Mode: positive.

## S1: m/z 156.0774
[83.0592[18] 95.0635[17] 110.0402[13] 110.0713[643] [C5H8N3+ histidine immonium] 111.0723[38] 112.0514[13] 138.0184[20] 156.0773[1000] [precursor]]
Annotation: Likely histidine, NC(Cc1c[nH]cn1)C(=O)O (C6H9N3O2, [M+H]+). Class: Carboxylic acids and derivatives. RT = 0.3 min.
Structure candidates for C6H9N3O2 [M+H]+, most likely first: histidine, NC(Cc1c[nH]cn1)C(=O)O: 0.89; something else: 0.11

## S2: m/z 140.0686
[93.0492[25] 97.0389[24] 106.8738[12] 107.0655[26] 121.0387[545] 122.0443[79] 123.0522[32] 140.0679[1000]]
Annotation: Best ion formula, uncertain: C5H11NNaO2+. Another ion of the same compound would help confirm this. RT = 0.3 min

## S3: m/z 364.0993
[86.0977[168] [C5H12N+] 113.0234[70] [C5H5O3+] 123.0543[314] [C6H7N2O+] 126.0294[168] [C4H4N3O2+] 130.0517[79] 131.0355[53] [C5H7O4+] 132.1032[170] [C6H14NO2+] 136.0767[325] [C8H10NO+] 141.0165[66] 144.0367[62] 165.0542[245] [C9H9O3+] 166.0589[53] 171.0798[60] 182.0822[1000] [C9H12NO3+] 183.0847[173] 188.0669[881] [C6H10N3O4+] 189.0691[73] 205.1168[59] 215.1016[62] [C9H15N2O4+] 215.1434[87] 231.0787[89] 232.1337[178] 233.1113[135] [C9H17N2O5+] 233.1494[135] 234.1129[64] 345.1821[58] 362.1503[57] 364.0999[900] [precursor]]
Annotation: Best ion formula, uncertain: C12H18N3O10+. This scan alone may not settle the call. RT = 0.6 min.
Structure candidates for C12H17N3O10 [M+H]+, most likely first: O=C(O)C1OC(OCCn2c([N+](=O)[O-])cnc2CO)C(O)C(O)C1O: 0.24; O=C(O)C1OC(OCc2ncc([N+](=O)[O-])n2CCO)C(O)C(O)C1O (in silico): 0.04; something else: 0.72

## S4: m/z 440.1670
[123.0444[81] [C7H7O2+] 130.0515[22] 132.1020[40] 136.0760[315] [C8H10NO+] 147.0450[43] [C9H7O2+] 165.0545[323] [C9H9O3+] 166.0885[23] 182.0816[1000] [C9H12NO3+] 183.0830[92] 219.1331[22] 231.0826[22] 259.0927[114] [C10H15N2O6+] 438.2445[24] 440.1609[23] [precursor]]
Annotation: Tentatively Glu-Glu-Tyr, NC(CCC(=O)O)C(=O)NC(CCC(=O)O)C(=O)NC(Cc1ccc(O)cc1)C(=O)O or a related isomer (C19H25N3O9, [M+H]+). RT = 0.6 min.
Structure candidates for C19H25N3O9 [M+H]+, most likely first: Glu-Glu-Tyr, NC(CCC(=O)O)C(=O)NC(CCC(=O)O)C(=O)NC(Cc1ccc(O)cc1)C(=O)O: 0.41; Glu-Tyr-Glu, NC(CCC(=O)O)C(=O)NC(Cc1ccc(O)cc1)C(=O)NC(CCC(=O)O)C(=O)O: 0.03; something else: 0.56

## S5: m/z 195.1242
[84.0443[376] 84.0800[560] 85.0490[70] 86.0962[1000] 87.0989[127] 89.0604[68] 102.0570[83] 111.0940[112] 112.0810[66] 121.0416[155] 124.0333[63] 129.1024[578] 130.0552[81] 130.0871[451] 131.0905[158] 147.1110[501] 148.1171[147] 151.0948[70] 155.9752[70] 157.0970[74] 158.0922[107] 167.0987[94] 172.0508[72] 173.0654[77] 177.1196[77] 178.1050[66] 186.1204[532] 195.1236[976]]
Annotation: By mass alone: 89.0604 C4H9O2+, 86.0962 C5H12N+, 84.0800 C5H10N+. RT = 0.7 min

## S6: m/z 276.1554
[84.0449[378] [C4H6NO+] 86.0974[612] [C5H12N+] 102.0542[284] [C4H8NO2+] 106.0493[313] [C3H8NO3+] 118.0898[388] 125.0562[194] [C2H9N2O4+] 129.1035[761] [C6H13N2O+] 130.0500[731] [C5H8NO3+] 131.0800[189] [C5H11N2O2+] 143.1167[642] [C7H15N2O+] 148.0628[269] 150.0615[448] 157.0986[522] [C7H13N2O2+] 159.0749[682] [C6H11N2O3+] 160.0800[214] 167.0824[174] [C8H11N2O2+] 170.0847[279] 171.1163[373] 189.0639[184] 195.0807[234] 241.0808[836] 252.1458[209] 258.1428[602] [C11H20N3O4+ (H2O lost)] 259.0938[925] 259.1469[244] 260.0963[348] 271.0591[299] 276.1556[1000] [precursor]]
Annotation: Best ion formula, uncertain: C11H22N3O5+. This scan alone may not settle the call. RT = 0.7 min

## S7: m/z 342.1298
[86.0962[83] [C5H12N+] 110.0749[107] 116.0709[1000] [C5H10NO2+] 120.0809[83] [C8H10N+] 136.0777[130] 141.1012[54] [C7H13N2O+] 156.0746[152] 166.0849[64] [C9H12NO2+] 173.0944[135] 175.1187[90] 181.0627[152] 184.0938[54] [C4H14N3O5+] 187.1073[95] [C8H15N2O3+] 196.0607[144] [C9H10NO4+] 199.1080[135] [C9H15N2O3+] 215.1487[102] 220.0279[84] 226.1156[86] 227.0664[102] [C9H11N2O5+] 227.1023[353] [C10H15N2O4+] 231.1026[90] 241.0415[54] 244.1319[76] 251.1472[55] 297.1545[55] 324.1150[56] 326.1687[65] 340.1848[64]]
Annotation: Best ion formula, uncertain: C14H20N3O7+. This scan alone may not settle the call. RT = 0.9 min

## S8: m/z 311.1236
[84.0445[268] [C4H6NO+] 110.0731[254] 111.0755[171] 120.0805[307] [C8H10N+] 123.0441[263] [C7H7O2+] 129.1018[338] [C6H13N2O+] 136.0765[1000] [C8H10NO+] 137.0783[237] 141.1051[176] 147.0451[237] [C9H7O2+] 165.0539[526] [C9H9O3+] 166.0881[465] 167.0344[206] [C8H7O4+] 167.0607[149] 182.0840[693] 183.0843[180] [C6H15O6+] 193.0999[171] 195.1149[224] [C10H15N2O2+] 209.9784[149] 211.0166[149] 213.1253[693] [C10H17N2O3+ (C4H2O3 lost)] 235.1133[149] 239.1201[149] 274.0987[491] 288.0774[180] 293.1144[202] [C14H17N2O5+ (H2O lost)] 294.1958[184] 311.1248[491] [precursor]]
Annotation: Likely Glutamyltyrosine, NC(CCC(=O)NC(Cc1ccc(O)cc1)C(=O)O)C(=O)O or a close isomer (C14H18N2O6, [M+H]+). RT = 1.1 min.
Structure candidates for C14H18N2O6 [M+H]+, most likely first: Glutamyltyrosine, NC(CCC(=O)NC(Cc1ccc(O)cc1)C(=O)O)C(=O)O: 0.41; alpha-Glutamyl-Tyrosine, NC(CCC(=O)O)C(=O)NC(Cc1ccc(O)cc1)C(=O)O: 0.17; tyrosylglutamic acid, NC(Cc1ccc(O)cc1)C(=O)NC(CCC(=O)O)C(=O)O: 0.06; something else: 0.36

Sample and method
Organism: Mus musculus
MS platform: maXis
Preparation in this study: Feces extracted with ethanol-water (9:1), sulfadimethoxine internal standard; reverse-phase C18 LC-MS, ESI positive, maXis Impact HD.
Health: NASH, obesity, HCC,CD8KO, ABX
Extract: ethanol-water (9:1)
Time: 11 months
Material: feces
Strain: C57Bl/6
Antibiotics: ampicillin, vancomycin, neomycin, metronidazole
Genotype: Cd8a knockout
Method: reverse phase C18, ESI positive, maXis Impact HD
Treatment: high-fat diet
Study: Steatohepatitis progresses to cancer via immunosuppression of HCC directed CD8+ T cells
